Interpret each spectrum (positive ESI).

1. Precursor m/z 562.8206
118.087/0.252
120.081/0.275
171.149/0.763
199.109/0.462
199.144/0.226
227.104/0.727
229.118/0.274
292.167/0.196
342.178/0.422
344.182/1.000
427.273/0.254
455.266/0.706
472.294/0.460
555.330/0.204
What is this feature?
Small ions: 120.081 C8H10N+, 118.087 C5H12NO2+. Possible markers: 120.081 (phenylalanine immonium). RT = 184 s

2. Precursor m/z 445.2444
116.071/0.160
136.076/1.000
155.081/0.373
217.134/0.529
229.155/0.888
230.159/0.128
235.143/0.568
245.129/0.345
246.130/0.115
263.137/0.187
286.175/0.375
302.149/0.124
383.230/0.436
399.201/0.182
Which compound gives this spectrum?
Neutral losses: C2H6O to 399.201. Small ions: 136.076 C8H10NO+, 116.071 C5H10NO2+. Possible markers: 136.076 (tyrosine immonium). RT = 185 s

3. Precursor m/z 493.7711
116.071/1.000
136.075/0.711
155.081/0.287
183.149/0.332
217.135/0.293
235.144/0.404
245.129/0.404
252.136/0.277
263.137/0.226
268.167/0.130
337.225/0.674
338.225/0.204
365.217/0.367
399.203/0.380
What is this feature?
Small ions: 116.071 C5H10NO2+. RT = 188 s

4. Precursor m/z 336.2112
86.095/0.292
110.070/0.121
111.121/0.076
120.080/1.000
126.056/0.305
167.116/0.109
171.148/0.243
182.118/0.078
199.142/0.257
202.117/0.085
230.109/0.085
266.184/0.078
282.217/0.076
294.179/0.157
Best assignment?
Small ions: 120.080 C8H10N+. Possible markers: 120.080 (phenylalanine immonium). RT = 189 s

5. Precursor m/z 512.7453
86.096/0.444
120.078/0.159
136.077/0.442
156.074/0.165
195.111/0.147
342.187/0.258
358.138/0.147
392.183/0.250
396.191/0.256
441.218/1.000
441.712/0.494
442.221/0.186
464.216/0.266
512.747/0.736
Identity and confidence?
Small ions: 86.096 C5H12N+. Possible markers: 86.096 (leucine or isoleucine immonium). RT = 189 s

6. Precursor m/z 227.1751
86.096/1.000 C5H12N+
87.102/0.048
98.097/0.031
114.042/0.040
114.091/0.234 C6H12NO+
115.091/0.038
123.083/0.032
142.986/0.030
154.159/0.271 C10H20N+
155.161/0.071
182.154/0.095 C11H20NO+
183.158/0.055
199.177/0.063
201.191/0.034
Identity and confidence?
C12H23N2O2+; most likely C12H22N2O2 as [M+H]+. No structure assigned. Class: Carboxylic acids and derivatives. This scan alone may not settle the call. Confidence 0.91. RT = 191 s.
Ranked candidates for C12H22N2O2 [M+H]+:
Cyclo(L-leucyl-leucyl), CC(C)CC1NC(=O)C(CC(C)C)NC1=O: 0.30
Cyclo-(Leu-Ile), CCC(C)C1N=C(O)C(CC(C)C)N=C1O: 0.09
cyclo(L-isoleucyl-isoleucyl), CCC(C)C1NC(=O)C(C(C)CC)NC1=O: 0.05
not listed: 0.56

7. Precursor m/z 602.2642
86.094/0.144
116.072/0.367
129.104/0.112
217.134/1.000 C13H17N2O+
218.134/0.200
226.153/0.125
245.128/0.159 C14H17N2O2+
263.135/0.175 C9H19N4O5+
312.141/0.106 C19H22NOS+
337.229/0.127
340.135/0.181
360.189/0.173
365.209/0.113
459.206/0.126 C23H31N4O4S+
Identity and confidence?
C29H40N5O7S+; most likely C29H39N5O7S as [M+H]+. No structure assigned. This scan alone may not settle the call. Confidence 0.91. RT = 191 s.
Ranked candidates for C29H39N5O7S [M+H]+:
CSCCC(NC(=O)C1CCC(=O)N1)C(=O)N1CCCC1C(=O)NC(Cc1ccccc1)C(=O)N1CCCC1C(=O)O (in silico): 0.20
not listed: 0.80

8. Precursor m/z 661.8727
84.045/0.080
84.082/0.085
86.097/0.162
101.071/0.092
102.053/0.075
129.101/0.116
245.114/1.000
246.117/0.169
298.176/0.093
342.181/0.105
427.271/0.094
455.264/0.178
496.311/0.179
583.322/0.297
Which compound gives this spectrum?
Small ions: 101.071 C4H9N2O+, 86.097 C5H12N+, 84.045 C4H6NO+. Possible markers: 86.097 (leucine or isoleucine immonium). RT = 192 s

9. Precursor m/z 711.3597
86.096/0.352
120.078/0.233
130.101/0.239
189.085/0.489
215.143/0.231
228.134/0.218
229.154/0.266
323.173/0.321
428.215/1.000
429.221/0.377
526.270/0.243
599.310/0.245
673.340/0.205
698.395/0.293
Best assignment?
Small ions: 86.096 C5H12N+. Possible markers: 86.096 (leucine or isoleucine immonium). RT = 192 s

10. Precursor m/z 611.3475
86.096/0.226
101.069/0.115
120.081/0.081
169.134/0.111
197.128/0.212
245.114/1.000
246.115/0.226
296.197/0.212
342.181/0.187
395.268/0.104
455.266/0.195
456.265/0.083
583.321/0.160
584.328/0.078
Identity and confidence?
Small ions: 169.134 C9H17N2O+, 120.081 C8H10N+, 86.096 C5H12N+. Possible markers: 86.096 (leucine or isoleucine immonium). RT = 193 s

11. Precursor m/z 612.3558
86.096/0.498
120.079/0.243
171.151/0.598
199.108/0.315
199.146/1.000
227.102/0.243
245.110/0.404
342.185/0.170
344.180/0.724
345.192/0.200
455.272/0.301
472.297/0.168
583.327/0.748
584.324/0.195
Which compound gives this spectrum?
Neutral losses: C2H4 to 584.324. Small ions: 86.096 C5H12N+. Possible markers: 86.096 (leucine or isoleucine immonium). RT = 199 s

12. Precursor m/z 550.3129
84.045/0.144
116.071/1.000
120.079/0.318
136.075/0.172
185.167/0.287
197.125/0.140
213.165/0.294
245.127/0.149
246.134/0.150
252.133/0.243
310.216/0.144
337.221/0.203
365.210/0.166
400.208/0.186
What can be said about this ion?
Small ions: 116.071 C5H10NO2+, 84.045 C4H6NO+. RT = 200 s

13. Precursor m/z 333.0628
100.951/0.068
130.065/0.461 C9H8N+
156.075/0.101
157.108/0.067
159.921/0.088
182.088/0.080 C9H14N2S+•
199.996/0.070
225.017/0.074
229.129/0.074
240.001/0.082
252.050/0.085
303.850/0.104
322.055/0.071
333.065/1.000 precursor
Which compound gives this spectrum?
[M+Na]+ of C12H14N4O4S; a weak lead is Sulfadimethoxine, COc1cc(NS(=O)(=O)c2ccc(N)cc2)nc(OC)n1 or something close to it. This ion alone may not settle the call. Confidence 0.69. RT = 204 s

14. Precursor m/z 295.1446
88.040/0.058 C3H6NO2+
93.070/0.058 C7H9+
113.040/0.186
120.081/1.000 C8H10N+
121.080/0.059
130.064/0.094
139.060/0.060
158.063/0.072
171.081/0.060
189.953/0.064
193.101/0.083 C15H13+
204.002/0.082
222.129/0.293
229.072/0.059
Identity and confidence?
Ion formula probably C18H19N2O2+. Confidence 0.63. RT = 208 s

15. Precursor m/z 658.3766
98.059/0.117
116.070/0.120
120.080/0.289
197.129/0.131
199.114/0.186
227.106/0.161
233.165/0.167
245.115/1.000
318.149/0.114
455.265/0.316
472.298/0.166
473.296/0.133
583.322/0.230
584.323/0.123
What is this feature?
Small ions: 120.080 C8H10N+, 116.070 C5H10NO2+. Possible markers: 120.080 (phenylalanine immonium). RT = 215 s

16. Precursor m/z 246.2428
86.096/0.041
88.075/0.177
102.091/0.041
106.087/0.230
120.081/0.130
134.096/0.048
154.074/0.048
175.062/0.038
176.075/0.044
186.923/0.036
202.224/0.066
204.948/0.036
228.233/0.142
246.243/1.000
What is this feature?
Ion formula C14H32NO2+; adduct and structure open. RT = 218 s

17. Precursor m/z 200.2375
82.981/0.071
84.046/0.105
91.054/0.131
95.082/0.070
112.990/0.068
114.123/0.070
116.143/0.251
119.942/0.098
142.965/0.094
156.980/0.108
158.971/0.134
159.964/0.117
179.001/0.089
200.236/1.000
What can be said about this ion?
Ion formula probably C13H30N+. RT = 230 s

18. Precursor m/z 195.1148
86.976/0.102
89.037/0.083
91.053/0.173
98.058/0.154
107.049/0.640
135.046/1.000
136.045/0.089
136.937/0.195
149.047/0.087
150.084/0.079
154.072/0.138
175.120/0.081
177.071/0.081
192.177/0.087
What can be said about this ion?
Small ions: 107.049 C7H7O+. RT = 251 s

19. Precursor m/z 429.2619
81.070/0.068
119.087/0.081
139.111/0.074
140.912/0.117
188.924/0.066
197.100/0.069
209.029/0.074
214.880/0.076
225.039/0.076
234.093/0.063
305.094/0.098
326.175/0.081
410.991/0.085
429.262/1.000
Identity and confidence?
Ion formula probably C24H38NaO5+. This scan alone may not settle the call. RT = 266 s

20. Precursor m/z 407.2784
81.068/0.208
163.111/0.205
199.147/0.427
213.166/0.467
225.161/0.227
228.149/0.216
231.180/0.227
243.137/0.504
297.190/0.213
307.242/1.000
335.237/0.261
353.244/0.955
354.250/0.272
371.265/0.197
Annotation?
Ion formula C24H39O5+; adduct and structure open. RT = 266 s

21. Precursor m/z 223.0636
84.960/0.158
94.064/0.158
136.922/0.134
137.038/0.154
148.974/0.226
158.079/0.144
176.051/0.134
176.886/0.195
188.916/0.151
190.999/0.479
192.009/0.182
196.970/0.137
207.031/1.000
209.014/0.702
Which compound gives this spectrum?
Ion formula probably C9H19S3+. This scan alone may not settle the call. Much of the strong signal is not assigned to this ion. RT = 271 s

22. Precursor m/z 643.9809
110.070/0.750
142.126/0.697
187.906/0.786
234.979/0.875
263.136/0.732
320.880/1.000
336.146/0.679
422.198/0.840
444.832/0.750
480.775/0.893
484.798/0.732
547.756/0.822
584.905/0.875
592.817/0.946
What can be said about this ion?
Reads as inorganic or metal-containing ion. Confidence 0.65. RT = 272 s

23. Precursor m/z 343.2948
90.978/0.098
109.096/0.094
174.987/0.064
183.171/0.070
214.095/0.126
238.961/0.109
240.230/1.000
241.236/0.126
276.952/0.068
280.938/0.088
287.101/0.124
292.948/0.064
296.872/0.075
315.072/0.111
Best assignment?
Ion formula C19H39N2O3+; adduct and structure open. RT = 273 s

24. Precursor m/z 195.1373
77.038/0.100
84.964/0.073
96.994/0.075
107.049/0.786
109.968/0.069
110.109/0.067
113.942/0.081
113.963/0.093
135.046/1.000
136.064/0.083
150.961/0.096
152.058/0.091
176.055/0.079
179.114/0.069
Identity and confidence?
Ion formula probably C12H19O2+. This scan alone may not settle the call. RT = 280 s

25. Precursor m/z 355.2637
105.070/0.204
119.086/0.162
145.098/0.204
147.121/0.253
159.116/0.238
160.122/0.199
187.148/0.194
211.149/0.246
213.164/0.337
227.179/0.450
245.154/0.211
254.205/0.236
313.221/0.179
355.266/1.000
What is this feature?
Small ions: 159.116 C12H15+, 119.086 C9H11+, 105.070 C8H9+. RT = 288 s

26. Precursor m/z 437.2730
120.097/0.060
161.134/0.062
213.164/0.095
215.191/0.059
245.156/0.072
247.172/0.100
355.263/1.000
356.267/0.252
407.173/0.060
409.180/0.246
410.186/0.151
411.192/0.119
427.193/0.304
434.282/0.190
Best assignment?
Ion formula probably C25H41O4S+. This scan alone may not settle the call. RT = 294 s

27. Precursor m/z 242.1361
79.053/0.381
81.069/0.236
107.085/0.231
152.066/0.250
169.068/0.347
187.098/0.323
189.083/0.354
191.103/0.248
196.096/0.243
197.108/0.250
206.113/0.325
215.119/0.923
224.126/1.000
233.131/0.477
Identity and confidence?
Neutral losses: H2O to 224.126. Small ions: 81.069 C6H9+. RT = 294 s

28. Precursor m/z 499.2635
128.043/0.035
179.144/0.032
355.265/0.114 C24H35O2+
397.239/0.035
418.249/0.034
435.236/0.077
438.249/0.052
453.260/1.000 C26H38NaO5+
454.262/0.429
455.263/0.051
465.260/0.035
469.040/0.033
471.266/0.062
472.270/0.059
Identity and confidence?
Ion formula probably C27H40NaO7+. This scan alone may not settle the call. Confidence 0.75. RT = 296 s

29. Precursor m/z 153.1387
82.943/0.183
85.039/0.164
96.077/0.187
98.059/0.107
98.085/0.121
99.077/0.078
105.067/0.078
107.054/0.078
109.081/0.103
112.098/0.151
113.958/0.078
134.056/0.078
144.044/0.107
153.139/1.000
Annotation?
Ion formula probably C9H17N2+. RT = 301 s

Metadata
Source given for the study: multiple bacteria species
MS platform: maXis
Preparation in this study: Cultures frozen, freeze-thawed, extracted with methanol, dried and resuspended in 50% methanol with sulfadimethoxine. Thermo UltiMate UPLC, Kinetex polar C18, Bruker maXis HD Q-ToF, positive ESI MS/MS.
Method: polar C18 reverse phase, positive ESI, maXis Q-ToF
Strain: Stomatobaculum longum ACC2
Extract: methanol
Medium: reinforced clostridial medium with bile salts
Time: 72 h anaerobic incubation
Material: bacterial culture
Dataset: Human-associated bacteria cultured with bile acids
